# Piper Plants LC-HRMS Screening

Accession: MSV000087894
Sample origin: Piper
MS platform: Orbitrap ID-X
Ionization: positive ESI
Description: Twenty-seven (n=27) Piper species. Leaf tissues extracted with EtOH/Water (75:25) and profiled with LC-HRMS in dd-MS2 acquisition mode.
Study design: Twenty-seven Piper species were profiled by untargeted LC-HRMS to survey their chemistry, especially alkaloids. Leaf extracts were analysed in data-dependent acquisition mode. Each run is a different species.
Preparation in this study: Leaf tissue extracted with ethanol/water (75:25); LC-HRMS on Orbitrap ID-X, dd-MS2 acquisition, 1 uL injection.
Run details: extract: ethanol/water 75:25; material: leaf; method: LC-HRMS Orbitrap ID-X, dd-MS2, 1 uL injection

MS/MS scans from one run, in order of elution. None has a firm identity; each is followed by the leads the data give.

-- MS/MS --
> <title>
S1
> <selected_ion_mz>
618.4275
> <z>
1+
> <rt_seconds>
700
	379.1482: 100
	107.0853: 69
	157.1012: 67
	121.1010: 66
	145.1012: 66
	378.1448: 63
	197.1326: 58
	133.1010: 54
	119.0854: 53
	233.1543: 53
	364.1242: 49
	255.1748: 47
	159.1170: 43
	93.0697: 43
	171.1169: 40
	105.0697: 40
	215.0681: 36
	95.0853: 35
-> Low-mass fragments fit 171.1169 C13H15+, 159.1170 C12H15+, 157.1012 C12H13+, 145.1012 C11H13+, 133.1010 C10H13+, 121.1010 C9H13+, 119.0854 C9H11+, 107.0853 C8H11+, 105.0697 C8H9+, 95.0853 C7H11+, 93.0697 C7H9+.

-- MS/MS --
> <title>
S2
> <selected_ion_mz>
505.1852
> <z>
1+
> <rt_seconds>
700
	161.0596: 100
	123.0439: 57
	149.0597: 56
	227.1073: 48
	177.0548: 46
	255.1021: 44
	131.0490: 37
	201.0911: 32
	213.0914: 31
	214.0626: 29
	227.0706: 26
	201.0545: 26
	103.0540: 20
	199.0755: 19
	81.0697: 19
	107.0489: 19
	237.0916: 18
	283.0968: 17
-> Best ion formula, uncertain: C29H29O8+.
Assigned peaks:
  283.0968 C17H15O4+
  227.0706 C14H11O3+
  214.0626 C13H10O3+•
  213.0914 C14H13O2+
  201.0911 C13H13O2+
  201.0545 C12H9O3+
  199.0755 C13H11O2+
  177.0548 C10H9O3+
  161.0596 C10H9O2+
  149.0597 C9H9O2+
  131.0490 C9H7O+
  123.0439 C7H7O2+
  107.0489 C7H7O+
  103.0540 C8H7+
  81.0697 C6H9+

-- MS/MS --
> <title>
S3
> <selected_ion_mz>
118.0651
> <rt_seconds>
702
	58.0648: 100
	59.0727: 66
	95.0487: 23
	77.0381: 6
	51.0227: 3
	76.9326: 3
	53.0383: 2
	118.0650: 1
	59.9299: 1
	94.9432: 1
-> The ion is C8H8N+.

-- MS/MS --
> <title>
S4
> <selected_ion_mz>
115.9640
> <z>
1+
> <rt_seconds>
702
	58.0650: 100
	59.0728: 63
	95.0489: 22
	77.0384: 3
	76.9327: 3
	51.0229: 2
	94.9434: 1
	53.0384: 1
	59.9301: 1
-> No annotation.

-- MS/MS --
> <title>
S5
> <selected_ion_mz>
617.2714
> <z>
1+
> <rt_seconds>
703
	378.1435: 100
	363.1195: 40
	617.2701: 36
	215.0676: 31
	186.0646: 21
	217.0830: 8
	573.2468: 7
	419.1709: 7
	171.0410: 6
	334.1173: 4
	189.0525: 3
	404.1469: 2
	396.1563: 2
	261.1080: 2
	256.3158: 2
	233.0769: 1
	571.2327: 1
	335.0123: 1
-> Ion C34H42NaO9+, likely [M+Na]+ of C34H42O9; structure open.
Assigned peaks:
  617.2701 C34H42NaO9+ (precursor)
  378.1435 C21H23NaO5+•
  363.1195 C20H20NaO5+
  217.0830 C11H14NaO3+
  215.0676 C11H12NaO3+
  186.0646 C10H11NaO2+•
  171.0410 C9H8NaO2+

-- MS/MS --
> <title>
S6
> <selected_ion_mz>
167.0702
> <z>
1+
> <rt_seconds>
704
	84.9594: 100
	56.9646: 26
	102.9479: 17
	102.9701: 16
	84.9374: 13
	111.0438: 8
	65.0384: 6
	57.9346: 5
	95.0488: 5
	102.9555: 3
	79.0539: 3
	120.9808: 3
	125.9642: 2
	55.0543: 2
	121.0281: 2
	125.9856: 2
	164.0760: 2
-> Best ion formula, uncertain: C9H11O3+. This spectrum alone may not be enough to confirm it. Much of the strong signal is not assigned to this ion.

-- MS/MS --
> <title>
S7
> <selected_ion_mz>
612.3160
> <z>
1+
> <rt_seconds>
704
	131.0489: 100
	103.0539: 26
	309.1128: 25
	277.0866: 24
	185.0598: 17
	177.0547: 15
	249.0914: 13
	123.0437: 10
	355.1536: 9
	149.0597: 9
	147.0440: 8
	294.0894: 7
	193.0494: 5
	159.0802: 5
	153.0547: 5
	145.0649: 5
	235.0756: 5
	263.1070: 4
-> Best ion formula, uncertain: C34H46NO9+. This ion alone may not settle the call.
Assigned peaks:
  355.1536 C21H23O5+
  263.1070 C18H15O2+
  249.0914 C17H13O2+
  235.0756 C16H11O2+
  193.0494 C10H9O4+
  185.0598 C12H9O2+
  177.0547 C10H9O3+
  159.0802 C11H11O+
  153.0547 C8H9O3+
  149.0597 C9H9O2+
  147.0440 C9H7O2+
  145.0649 C10H9O+
  131.0489 C9H7O+
  123.0437 C7H7O2+
  103.0539 C8H7+

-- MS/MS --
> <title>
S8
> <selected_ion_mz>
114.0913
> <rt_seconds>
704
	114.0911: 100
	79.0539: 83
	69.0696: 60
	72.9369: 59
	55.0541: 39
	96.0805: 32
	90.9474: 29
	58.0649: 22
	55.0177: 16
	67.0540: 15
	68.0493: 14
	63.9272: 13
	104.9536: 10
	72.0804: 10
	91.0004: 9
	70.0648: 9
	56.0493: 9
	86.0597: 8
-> Ion C6H12NO+, likely [M+H]+ of C6H11NO; structure open.
Candidates, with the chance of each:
  0.12 Caprolactam, OC1=NCCCCC1 as [M+H]+
  0.04 Aminocaproic acid, NCCCCCC(=O)O as [M+H-H2O]+
  0.04 Leucine, CC(C)CC(N)C(=O)O as [M+H-H2O]+
  0.03 3-iminohexan-2-one, CCCC(=N)C(C)=O as [M+H]+
  0.77 none of these
Assigned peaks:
  114.0911 C6H12NO+ (precursor)
  96.0805 C6H10N+ (loss of H2O)
  86.0597 C4H8NO+ (loss of C2H4)
  79.0539 C6H7+ (loss of H2O + NH3)
  72.0804 C4H10N+ (loss of C2H2O)
  70.0648 C4H8N+ (loss of C2H4O)
  69.0696 C5H9+ (loss of CH3NO)
  68.0493 C4H6N+ (loss of C2H6O)
  67.0540 C5H7+ (loss of CH5NO)
  58.0649 C3H8N+ (loss of C3H4O)
  56.0493 C3H6N+ (loss of C3H6O)
  55.0541 C4H7+ (loss of C2H5NO)
  55.0177 C3H3O+ (loss of C3H9N)

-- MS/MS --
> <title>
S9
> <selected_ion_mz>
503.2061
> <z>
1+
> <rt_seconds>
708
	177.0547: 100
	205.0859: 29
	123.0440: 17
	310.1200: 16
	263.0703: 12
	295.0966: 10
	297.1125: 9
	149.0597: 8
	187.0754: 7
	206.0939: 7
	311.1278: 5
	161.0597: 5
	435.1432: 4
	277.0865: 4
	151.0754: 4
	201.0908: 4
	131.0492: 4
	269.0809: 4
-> Best ion formula, uncertain: C30H31O7+.
Assigned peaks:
  435.1432 C25H23O7+ (loss of C5H8)
  311.1278 C19H19O4+ (loss of C11H12O3)
  310.1200 C19H18O4+•
  295.0966 C18H15O4+
  263.0703 C17H11O3+
  205.0859 C12H13O3+
  201.0908 C13H13O2+
  187.0754 C12H11O2+
  177.0547 C10H9O3+
  161.0597 C10H9O2+
  151.0754 C9H11O2+
  149.0597 C9H9O2+
  131.0492 C9H7O+
  123.0440 C7H7O2+

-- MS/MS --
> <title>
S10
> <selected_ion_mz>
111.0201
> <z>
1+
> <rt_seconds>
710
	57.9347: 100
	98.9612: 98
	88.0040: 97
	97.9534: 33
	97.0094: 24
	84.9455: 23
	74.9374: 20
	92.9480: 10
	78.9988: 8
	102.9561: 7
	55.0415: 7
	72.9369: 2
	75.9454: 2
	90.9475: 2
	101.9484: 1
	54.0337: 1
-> Likely inorganic or metal-containing ion.

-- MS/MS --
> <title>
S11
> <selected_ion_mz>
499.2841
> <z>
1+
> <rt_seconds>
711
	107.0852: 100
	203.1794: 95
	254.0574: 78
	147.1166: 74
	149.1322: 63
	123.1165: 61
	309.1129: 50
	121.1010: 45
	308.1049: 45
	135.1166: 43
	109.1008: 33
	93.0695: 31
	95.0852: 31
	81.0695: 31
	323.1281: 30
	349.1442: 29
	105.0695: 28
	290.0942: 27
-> Low-mass fragments fit 149.1322 C11H17+, 147.1166 C11H15+, 135.1166 C10H15+, 123.1165 C9H15+, 121.1010 C9H13+, 109.1008 C8H13+, 107.0852 C8H11+, 105.0695 C8H9+, 95.0852 C7H11+, 93.0695 C7H9+, 81.0695 C6H9+.

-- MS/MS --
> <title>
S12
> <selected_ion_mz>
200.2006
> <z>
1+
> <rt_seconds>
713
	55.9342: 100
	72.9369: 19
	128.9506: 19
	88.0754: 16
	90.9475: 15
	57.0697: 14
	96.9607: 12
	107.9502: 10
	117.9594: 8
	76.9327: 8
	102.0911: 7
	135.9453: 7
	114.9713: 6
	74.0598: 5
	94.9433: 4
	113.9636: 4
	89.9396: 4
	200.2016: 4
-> Ion C12H26NO+, likely [M+H]+ of C12H25NO; structure open. Much of the strong signal is not assigned to this ion.

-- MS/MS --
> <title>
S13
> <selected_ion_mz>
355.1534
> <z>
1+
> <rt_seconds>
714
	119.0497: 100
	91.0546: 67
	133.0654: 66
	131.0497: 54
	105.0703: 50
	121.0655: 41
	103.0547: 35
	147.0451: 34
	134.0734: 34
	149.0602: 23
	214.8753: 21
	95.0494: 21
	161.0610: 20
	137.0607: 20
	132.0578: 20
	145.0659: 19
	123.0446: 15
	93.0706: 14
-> Best ion formula, uncertain: C21H23O5+. A better scan would help confirm this.
Assigned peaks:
  149.0602 C9H9O2+
  133.0654 C9H9O+
  131.0497 C9H7O+
  123.0446 C7H7O2+
  121.0655 C8H9O+
  119.0497 C8H7O+
  105.0703 C8H9+
  103.0547 C8H7+
  95.0494 C6H7O+
  93.0706 C7H9+
  91.0546 C7H7+

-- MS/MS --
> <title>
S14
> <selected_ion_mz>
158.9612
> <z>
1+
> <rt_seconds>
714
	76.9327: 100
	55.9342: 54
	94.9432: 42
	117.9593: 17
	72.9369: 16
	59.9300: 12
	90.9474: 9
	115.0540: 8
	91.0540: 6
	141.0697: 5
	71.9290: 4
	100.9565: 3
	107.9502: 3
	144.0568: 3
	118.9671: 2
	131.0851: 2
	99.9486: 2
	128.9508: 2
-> Likely inorganic or metal-containing ion.

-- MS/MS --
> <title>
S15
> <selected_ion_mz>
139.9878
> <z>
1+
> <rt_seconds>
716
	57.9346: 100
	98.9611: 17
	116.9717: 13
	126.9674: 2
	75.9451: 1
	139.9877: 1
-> Likely inorganic or metal-containing ion.

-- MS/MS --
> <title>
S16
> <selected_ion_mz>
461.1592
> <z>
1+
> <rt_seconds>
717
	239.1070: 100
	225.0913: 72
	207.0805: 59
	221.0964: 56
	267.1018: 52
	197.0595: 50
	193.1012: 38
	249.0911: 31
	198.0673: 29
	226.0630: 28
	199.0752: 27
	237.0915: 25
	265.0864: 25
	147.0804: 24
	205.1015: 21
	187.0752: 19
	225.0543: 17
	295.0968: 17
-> Ion C27H25O7+, likely [M+H]+ of C27H24O7; structure open.
Assigned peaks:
  267.1018 C17H15O3+ (loss of C10H10O4)
  249.0911 C17H13O2+
  239.1070 C16H15O2+
  225.0913 C15H13O2+
  225.0543 C14H9O3+
  221.0964 C16H13O+
  207.0805 C15H11O+
  205.1015 C16H13+
  199.0752 C13H11O2+
  198.0673 C13H10O2+•
  197.0595 C13H9O2+
  193.1012 C15H13+
  187.0752 C12H11O2+
  147.0804 C10H11O+

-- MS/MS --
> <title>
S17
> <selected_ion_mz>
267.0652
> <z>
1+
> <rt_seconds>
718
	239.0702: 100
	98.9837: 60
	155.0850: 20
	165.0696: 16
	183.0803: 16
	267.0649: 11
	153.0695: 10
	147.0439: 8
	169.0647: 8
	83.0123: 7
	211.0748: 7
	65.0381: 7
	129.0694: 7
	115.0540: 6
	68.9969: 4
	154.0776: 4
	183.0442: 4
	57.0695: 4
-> Best ion formula, uncertain: C16H11O4+.
Assigned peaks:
  267.0649 C16H11O4+ (precursor)
  239.0702 C15H11O3+ (loss of CO)
  211.0748 C14H11O2+ (loss of C2O2)
  183.0803 C13H11O+ (loss of C3O3)
  169.0647 C12H9O+ (loss of C4H2O3)
  165.0696 C13H9+ (loss of C3H2O4)
  153.0695 C12H9+ (loss of C4H2O4)
  147.0439 C9H7O2+ (loss of C7H4O2)
  115.0540 C9H7+ (loss of C7H4O4)
  83.0123 C4H3O2+ (loss of C12H8O2)
  68.9969 C3HO2+ (loss of C13H10O2)
  65.0381 C5H5+

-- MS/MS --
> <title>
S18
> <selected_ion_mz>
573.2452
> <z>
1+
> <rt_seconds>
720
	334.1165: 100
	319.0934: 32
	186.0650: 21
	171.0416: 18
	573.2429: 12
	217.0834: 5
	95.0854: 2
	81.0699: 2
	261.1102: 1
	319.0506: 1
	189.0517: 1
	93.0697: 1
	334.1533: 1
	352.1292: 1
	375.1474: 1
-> Best ion formula, uncertain: C32H38NaO8+.
Assigned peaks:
  573.2429 C32H38NaO8+ (precursor)
  334.1165 C19H19NaO4+•
  319.0934 C18H16NaO4+
  217.0834 C11H14NaO3+
  186.0650 C10H11NaO2+•
  171.0416 C9H8NaO2+

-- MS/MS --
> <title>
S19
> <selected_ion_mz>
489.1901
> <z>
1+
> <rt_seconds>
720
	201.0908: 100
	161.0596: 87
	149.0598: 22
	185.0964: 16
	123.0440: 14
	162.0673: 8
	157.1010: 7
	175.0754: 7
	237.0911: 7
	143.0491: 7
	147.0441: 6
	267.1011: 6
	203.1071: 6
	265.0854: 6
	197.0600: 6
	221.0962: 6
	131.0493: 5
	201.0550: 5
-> Best ion formula, uncertain: C29H29O7+.
Assigned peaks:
  267.1011 C17H15O3+
  265.0854 C17H13O3+
  237.0911 C16H13O2+
  221.0962 C16H13O+
  203.1071 C13H15O2+
  201.0908 C13H13O2+
  201.0550 C12H9O3+
  197.0600 C13H9O2+
  185.0964 C13H13O+
  175.0754 C11H11O2+
  161.0596 C10H9O2+
  157.1010 C12H13+
  149.0598 C9H9O2+
  147.0441 C9H7O2+
  143.0491 C10H7O+
  131.0493 C9H7O+
  123.0440 C7H7O2+

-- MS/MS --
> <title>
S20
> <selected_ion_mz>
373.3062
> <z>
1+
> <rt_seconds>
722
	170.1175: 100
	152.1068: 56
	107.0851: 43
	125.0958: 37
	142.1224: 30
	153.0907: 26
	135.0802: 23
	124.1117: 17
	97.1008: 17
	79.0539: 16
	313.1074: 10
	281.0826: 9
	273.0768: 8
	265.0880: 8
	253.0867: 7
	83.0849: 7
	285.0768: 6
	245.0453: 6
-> Tentative formulas, best first: C20H41N2O4+ (score 0.65, explains 77%). Under C20H41N2O4+: main product ions: 170.1175 C9H16NO2+, 153.0907 C9H13O2+, 152.1068 C9H14NO+, 142.1224 C8H16NO+, 135.0802 C9H11O+, 125.0958 C8H13O+, 124.1117 C8H14N+, 107.0851 C8H11+, 97.1008 C7H13+, 83.0849 C6H11+, 79.0539 C6H7+.

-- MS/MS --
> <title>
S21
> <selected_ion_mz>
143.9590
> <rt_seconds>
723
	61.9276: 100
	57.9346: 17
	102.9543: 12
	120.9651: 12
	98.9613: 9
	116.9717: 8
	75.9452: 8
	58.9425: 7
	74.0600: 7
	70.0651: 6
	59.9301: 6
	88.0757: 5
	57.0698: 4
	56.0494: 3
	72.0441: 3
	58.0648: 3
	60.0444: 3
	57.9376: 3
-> Likely inorganic or metal-containing ion.

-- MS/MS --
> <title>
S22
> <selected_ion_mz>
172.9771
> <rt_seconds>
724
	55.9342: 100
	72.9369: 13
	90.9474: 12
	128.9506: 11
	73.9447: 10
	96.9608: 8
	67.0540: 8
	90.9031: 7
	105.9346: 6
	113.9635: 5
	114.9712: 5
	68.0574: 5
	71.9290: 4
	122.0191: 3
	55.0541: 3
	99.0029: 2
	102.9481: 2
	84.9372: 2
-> Likely inorganic or metal-containing ion.

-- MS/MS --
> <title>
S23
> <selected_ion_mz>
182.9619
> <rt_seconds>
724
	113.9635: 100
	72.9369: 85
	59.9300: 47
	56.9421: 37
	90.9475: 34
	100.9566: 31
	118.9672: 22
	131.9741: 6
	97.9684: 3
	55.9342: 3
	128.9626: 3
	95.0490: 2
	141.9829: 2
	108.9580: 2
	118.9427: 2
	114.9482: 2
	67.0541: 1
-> Likely inorganic or metal-containing ion.

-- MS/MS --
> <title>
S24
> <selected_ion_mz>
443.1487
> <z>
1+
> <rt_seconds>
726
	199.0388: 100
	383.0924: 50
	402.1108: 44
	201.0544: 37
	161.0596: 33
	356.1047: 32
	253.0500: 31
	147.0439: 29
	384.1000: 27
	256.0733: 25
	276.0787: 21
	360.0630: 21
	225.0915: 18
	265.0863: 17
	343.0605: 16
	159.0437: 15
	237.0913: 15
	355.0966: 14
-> Ion C27H23O6+, likely [M+H]+ of C27H22O6; structure open.
Candidates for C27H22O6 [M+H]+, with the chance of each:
  0.13 Mulberrofuran H, CC12C=C(c3c(O)cc(-c4cc5ccc(O)cc5o4)cc3O)CC(C1)c1ccc(O)cc1O2
  0.87 none of these
Assigned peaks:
  360.0630 C21H12O6+•
  355.0966 C23H15O4+ (loss of C4H8O2)
  256.0733 C15H12O4+•
  237.0913 C16H13O2+
  201.0544 C12H9O3+
  199.0388 C12H7O3+
  161.0596 C10H9O2+
  159.0437 C10H7O2+
  147.0439 C9H7O2+

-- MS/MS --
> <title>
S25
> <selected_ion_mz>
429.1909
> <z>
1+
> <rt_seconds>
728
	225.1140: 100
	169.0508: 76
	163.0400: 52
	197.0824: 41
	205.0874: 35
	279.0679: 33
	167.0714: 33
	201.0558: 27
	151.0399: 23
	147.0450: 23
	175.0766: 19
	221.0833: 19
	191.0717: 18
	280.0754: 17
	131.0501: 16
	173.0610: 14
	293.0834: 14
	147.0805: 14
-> Best ion formula, uncertain: C24H29O7+. A better scan would help confirm this.
